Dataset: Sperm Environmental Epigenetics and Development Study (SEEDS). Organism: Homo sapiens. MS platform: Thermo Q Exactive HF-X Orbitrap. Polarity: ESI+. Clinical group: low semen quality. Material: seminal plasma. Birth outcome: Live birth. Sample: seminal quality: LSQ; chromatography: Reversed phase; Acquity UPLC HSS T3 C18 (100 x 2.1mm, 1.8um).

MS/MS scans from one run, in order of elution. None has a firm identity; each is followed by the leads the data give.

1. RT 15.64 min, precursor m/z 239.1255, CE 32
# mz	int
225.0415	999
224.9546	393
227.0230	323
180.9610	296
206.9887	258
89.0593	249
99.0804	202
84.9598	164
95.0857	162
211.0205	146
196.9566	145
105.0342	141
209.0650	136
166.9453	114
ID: Reads as metal adduct ion. The spectrum may be mixed.

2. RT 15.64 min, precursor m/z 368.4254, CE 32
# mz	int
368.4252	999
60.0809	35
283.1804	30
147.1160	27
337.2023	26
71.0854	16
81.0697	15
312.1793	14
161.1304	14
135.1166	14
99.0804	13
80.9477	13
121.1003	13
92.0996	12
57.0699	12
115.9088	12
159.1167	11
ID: Best ion formula, uncertain: C25H54N+. A better scan would help confirm this.

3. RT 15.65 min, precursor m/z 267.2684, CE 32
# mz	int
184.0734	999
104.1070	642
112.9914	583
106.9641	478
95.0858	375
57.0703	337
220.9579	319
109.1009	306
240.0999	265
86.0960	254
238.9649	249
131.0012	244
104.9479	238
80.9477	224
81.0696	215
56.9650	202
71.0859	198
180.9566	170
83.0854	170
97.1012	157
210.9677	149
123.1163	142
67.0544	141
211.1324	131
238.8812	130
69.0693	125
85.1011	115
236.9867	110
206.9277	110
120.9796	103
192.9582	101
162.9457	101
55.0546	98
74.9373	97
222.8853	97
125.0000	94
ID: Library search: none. No formula scored well. Small ions: 109.1009 C8H13+, 97.1012 C7H13+, 95.0858 C7H11+, 85.1011 C6H13+, 83.0854 C6H11+, 81.0696 C6H9+, 71.0859 C5H11+, 67.0544 C5H7+, 57.0703 C4H9+, 55.0546 C4H7+. The spectrum may be mixed.
